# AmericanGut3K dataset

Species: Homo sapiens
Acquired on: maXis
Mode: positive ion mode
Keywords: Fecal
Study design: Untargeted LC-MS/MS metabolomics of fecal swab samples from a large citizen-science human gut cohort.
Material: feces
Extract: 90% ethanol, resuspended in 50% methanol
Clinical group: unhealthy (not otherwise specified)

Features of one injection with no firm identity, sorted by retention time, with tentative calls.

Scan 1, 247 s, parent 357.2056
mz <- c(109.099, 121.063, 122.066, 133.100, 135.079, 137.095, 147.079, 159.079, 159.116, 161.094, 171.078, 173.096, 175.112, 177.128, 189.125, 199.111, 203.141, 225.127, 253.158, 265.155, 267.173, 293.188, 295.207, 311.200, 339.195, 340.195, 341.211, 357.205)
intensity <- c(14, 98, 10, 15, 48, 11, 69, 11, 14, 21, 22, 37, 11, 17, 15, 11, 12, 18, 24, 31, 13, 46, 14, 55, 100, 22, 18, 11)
C22H29O4+; most likely C22H28O4 as [M+H]+. No structure assigned. Likely class: Steroids and steroid derivatives. Estimated probability 0.97.
Structure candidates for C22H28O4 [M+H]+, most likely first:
  CC(C(=O)O)C1CCC2C3CCC4=CC(=O)C=CC4(C)C3C(=O)CC12C 0.08
  CC1CC2C3CCC4=CC(=O)C=CC4(C)C3CCC2(C)C1C(=O)C(=O)O 0.05
  CC(C(=O)O)C1CCC2C3CCC4=CC(=O)C=CC4(C)C3CC(=O)C12C (in silico) 0.05
  CC1CC2C3CCC4=CC(=O)C=CC4(C)C34OC4CC2(C)C1C(=O)CO 0.04
  not listed 0.78
Peaks:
  357.205 C22H29O4+ precursor
  293.188 C21H25O+
  267.173 C19H23O+
  265.155 C19H21O+
  253.158 C18H21O+
  203.141 C14H19O+
  189.125 C13H17O+
  171.078 C12H11O+
  161.094 C11H13O+
  159.116 C12H15+
  159.079 C11H11O+
  147.079 C10H11O+
  137.095 C9H13O+
  135.079 C9H11O+
  133.100 C10H13+
  121.063 C8H9O+

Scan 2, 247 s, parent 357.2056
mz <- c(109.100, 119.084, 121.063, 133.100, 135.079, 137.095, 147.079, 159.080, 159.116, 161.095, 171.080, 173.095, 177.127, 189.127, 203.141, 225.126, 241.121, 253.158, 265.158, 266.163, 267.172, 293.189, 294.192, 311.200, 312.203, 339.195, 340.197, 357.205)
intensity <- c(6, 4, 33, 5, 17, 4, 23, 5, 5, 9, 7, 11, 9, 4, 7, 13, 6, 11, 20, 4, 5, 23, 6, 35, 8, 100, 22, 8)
C22H29O4+; most likely C22H28O4 as [M+H]+. No structure assigned.

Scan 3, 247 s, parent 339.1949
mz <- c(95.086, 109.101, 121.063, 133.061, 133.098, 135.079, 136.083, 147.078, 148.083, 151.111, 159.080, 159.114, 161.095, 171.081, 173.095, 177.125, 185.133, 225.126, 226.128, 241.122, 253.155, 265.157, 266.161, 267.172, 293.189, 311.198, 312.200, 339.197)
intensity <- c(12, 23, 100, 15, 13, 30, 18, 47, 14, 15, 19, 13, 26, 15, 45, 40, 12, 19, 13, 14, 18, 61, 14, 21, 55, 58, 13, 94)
Precursor loses CO to 311.198. Small ions: 151.111 C10H15O+, 109.101 C8H13+. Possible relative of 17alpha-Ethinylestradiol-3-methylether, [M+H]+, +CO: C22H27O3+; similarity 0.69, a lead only.

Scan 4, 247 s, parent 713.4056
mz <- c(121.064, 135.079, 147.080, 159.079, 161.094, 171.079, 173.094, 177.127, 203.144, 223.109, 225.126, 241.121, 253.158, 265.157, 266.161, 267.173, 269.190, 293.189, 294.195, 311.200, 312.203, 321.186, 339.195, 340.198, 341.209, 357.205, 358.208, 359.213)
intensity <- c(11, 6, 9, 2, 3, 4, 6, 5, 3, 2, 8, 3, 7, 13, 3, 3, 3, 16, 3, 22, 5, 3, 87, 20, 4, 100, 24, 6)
Best ion formula, uncertain: C44H57O8+. Another ion of the same compound would help confirm this.

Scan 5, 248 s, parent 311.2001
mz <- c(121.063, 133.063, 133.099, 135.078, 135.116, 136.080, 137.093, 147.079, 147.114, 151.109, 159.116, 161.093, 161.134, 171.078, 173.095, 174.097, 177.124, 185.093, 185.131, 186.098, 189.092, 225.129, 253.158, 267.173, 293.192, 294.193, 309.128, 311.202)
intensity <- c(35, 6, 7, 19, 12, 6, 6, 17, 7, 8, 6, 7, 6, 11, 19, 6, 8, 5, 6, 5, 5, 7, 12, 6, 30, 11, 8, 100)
Small ions: 159.116 C12H15+, 135.116 C10H15+.

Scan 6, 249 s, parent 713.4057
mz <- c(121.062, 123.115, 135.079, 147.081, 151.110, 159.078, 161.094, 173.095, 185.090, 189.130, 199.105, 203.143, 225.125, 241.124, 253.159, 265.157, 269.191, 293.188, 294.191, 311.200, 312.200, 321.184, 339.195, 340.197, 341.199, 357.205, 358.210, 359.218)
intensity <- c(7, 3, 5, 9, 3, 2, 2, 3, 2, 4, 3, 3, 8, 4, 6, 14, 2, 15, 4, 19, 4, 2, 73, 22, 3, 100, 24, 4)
Best ion formula, uncertain: C44H57O8+. Another ion of the same compound would help confirm this.

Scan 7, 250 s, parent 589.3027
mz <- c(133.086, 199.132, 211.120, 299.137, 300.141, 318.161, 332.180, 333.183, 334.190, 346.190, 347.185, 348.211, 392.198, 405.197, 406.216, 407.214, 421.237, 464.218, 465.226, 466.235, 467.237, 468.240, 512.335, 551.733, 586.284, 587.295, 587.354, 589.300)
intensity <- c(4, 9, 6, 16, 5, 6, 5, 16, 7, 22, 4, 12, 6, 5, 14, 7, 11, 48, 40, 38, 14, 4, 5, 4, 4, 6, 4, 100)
Best ion formula, uncertain: C33H41N4O6+. This scan alone may not settle the call. Estimated probability 0.66.
Peaks:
  466.235 C31H32NO3+
  465.226 C31H31NO3+•
  464.218 C31H30NO3+
  407.214 C21H31N2O6+
  405.197 C21H29N2O6+
  392.198 C28H26NO+
  348.211 C15H30N3O6+
  333.183 C23H25O2+
  332.180 C14H26N3O6+
  299.137 C17H19N2O3+
  211.120 C11H17NO3+•
  199.132 C11H19O3+

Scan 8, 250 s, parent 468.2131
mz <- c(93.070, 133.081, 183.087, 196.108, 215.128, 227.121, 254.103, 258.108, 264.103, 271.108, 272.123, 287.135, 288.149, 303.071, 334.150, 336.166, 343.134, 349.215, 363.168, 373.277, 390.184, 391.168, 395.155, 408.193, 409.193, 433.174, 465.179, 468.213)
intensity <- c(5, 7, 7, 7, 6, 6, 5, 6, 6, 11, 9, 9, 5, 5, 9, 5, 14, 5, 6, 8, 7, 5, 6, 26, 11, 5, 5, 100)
Precursor loses H2O + NH3 to 433.174, C6H12O6 to 288.149.

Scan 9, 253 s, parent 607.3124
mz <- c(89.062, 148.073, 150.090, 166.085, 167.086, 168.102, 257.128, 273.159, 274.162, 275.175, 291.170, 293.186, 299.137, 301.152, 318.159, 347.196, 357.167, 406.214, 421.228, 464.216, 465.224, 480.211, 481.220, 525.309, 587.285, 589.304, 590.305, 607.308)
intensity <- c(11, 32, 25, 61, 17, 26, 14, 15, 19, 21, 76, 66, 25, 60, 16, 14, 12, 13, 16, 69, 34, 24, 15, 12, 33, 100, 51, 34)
C33H43N4O7+; most likely C33H42N4O7 as [M+H]+. No structure assigned. Likely class: Tetrapyrroles and derivatives. Estimated probability 0.94.
Peaks:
  607.308 C33H43N4O7+ precursor
  590.305 C33H42N4O6+•
  465.224 C28H33O6+
  421.228 C22H33N2O6+
  347.196 C24H27O2+
  301.152 C17H21N2O3+
  299.137 C17H19N2O3+
  291.170 C19H21N3+•
  275.175 C21H23+
  274.162 C13H24NO5+
  273.159 C16H21N2O2+
  166.085 C9H12NO2+
  150.090 C9H12NO+
  148.073 C7H8N4+•

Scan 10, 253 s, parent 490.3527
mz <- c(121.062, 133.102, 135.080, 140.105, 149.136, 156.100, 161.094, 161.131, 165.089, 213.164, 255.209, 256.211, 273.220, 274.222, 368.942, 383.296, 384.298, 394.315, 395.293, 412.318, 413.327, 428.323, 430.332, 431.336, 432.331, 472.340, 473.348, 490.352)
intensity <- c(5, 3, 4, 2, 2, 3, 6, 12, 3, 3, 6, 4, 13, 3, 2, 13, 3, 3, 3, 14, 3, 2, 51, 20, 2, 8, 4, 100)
Precursor loses H2O to 472.340. Small ions: 161.131 C12H17+, 135.080 C9H11O+.

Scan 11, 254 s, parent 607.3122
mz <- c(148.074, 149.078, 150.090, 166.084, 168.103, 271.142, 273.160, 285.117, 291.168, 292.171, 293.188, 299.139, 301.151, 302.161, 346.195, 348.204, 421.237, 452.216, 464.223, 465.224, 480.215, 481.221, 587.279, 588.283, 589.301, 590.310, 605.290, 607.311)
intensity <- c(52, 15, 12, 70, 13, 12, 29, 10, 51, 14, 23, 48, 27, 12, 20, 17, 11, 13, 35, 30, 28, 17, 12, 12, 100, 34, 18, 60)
C33H43N4O7+; most likely C33H42N4O7 as [M+H]+. No structure assigned. Likely class: Tetrapyrroles and derivatives. Estimated probability 0.96.
Peaks:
  607.311 C33H43N4O7+ precursor
  481.221 C31H31NO4+•
  480.215 C31H30NO4+
  465.224 C28H33O6+
  464.223 C22H32N4O7+•
  421.237 C30H31NO+•
  348.204 C22H26N3O+
  346.195 C15H28N3O6+
  302.161 C20H20N3+
  301.151 C17H21N2O3+
  293.188 C21H25O+
  291.168 C16H23N2O3+
  285.117 C11H17N4O5+
  273.160 C21H21+
  271.142 C16H19N2O2+
  166.084 C9H12NO2+
  150.090 C9H12NO+
  148.074 C9H10NO+

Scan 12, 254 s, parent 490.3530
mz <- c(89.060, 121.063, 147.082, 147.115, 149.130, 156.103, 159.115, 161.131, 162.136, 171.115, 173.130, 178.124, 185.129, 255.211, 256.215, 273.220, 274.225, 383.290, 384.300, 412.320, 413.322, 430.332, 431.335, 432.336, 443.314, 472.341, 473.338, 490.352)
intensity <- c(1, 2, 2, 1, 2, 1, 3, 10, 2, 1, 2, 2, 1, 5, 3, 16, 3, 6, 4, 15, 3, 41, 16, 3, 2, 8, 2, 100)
Precursor loses H2O to 472.341. Small ions: 161.131 C12H17+, 159.115 C12H15+.

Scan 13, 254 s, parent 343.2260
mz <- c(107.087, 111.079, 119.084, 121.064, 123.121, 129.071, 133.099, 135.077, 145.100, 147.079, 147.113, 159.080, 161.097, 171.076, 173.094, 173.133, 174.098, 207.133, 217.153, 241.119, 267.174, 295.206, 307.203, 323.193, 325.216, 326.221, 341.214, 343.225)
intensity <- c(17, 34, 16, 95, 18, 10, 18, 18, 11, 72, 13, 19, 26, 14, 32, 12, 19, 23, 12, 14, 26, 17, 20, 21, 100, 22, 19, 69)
Ion formula C22H31O3+; adduct and structure open. This scan alone may not settle the call.

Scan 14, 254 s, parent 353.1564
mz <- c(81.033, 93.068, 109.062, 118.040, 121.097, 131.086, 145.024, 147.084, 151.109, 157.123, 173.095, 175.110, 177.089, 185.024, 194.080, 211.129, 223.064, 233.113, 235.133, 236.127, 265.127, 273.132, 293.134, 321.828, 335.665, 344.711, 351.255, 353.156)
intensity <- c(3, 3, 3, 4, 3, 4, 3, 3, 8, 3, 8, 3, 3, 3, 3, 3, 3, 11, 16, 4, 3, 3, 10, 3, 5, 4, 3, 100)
Best ion formula, uncertain: C16H26NaO7+. Estimated probability 0.62.
Structure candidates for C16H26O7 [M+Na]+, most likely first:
  Picrocrocin, CC1=C(C=O)C(C)(C)CC(OC2OC(CO)C(O)C(O)C2O)C1 0.08
  CC(=O)OC(C)C(OC(C)=O)C(O)C1(C)OC(=O)CCC1(C)C (in silico) 0.04
  CC(=O)OC(C)C(O)C(OC(C)=O)C1(C)OC(=O)CCC1(C)C (in silico) 0.03
  not listed 0.85
Peaks:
  353.156 C16H26NaO7+ precursor
  293.134 C14H22NaO5+
  273.132 C13H21O6+
  265.127 C11H21O7+
  233.113 C12H18NaO3+
  211.129 C10H20NaO3+
  177.089 C11H13O2+
  175.110 C12H15O+
  173.095 C12H13O+
  151.109 C8H16NaO+
  145.024 C7H6NaO2+
  118.040 C8H6O+•
  109.062 C5H10NaO+
  93.068 C7H9+
  81.033 C5H5O+

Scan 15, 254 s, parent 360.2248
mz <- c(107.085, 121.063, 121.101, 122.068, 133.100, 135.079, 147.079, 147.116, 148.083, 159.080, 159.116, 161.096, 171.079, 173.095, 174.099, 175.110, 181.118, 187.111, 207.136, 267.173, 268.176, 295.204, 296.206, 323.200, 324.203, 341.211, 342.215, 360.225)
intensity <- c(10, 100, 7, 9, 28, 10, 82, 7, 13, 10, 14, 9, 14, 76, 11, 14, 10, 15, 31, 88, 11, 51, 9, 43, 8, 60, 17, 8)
Small ions: 159.116 C12H15+, 147.116 C11H15+, 135.079 C9H11O+, 133.100 C10H13+, 121.101 C9H13+, 107.085 C8H11+. Formula candidates: C20H30N3O3+ 0.44.

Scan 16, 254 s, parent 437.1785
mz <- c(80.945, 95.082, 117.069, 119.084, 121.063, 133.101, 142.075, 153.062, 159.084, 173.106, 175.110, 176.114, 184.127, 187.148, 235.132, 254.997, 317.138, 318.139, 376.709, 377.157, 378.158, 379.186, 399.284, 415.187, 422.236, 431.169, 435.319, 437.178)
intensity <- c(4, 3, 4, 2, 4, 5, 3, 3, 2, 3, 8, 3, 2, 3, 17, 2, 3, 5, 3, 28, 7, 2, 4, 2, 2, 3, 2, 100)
Precursor loses C2H4O2 to 377.157. Small ions: 133.101 C10H13+, 119.084 C9H11+, 117.069 C9H9+.

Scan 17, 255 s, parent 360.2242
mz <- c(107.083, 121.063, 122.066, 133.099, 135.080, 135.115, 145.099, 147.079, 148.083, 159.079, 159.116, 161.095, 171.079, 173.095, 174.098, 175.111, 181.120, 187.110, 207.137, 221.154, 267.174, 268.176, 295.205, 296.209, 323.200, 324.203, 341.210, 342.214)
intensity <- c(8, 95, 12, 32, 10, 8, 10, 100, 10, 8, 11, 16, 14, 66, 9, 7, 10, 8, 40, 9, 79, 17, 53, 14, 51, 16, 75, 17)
Small ions: 159.116 C12H15+, 145.099 C11H13+, 135.115 C10H15+, 135.080 C9H11O+.

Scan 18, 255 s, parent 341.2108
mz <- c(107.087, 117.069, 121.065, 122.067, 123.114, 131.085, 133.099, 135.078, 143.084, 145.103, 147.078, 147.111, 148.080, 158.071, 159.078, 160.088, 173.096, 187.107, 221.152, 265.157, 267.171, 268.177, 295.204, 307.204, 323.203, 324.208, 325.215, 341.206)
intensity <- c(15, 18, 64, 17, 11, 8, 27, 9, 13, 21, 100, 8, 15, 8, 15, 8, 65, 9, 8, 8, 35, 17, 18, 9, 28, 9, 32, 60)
Ion formula C22H29O3+; adduct and structure open. This scan alone may not settle the call.

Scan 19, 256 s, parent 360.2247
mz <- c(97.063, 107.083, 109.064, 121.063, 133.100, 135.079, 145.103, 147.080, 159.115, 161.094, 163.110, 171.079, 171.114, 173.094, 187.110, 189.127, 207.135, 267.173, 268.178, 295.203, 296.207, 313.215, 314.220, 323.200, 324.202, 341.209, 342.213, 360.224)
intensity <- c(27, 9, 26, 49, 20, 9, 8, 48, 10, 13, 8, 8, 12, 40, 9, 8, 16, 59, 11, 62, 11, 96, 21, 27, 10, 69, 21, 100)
Small ions: 159.115 C12H15+, 133.100 C10H13+.
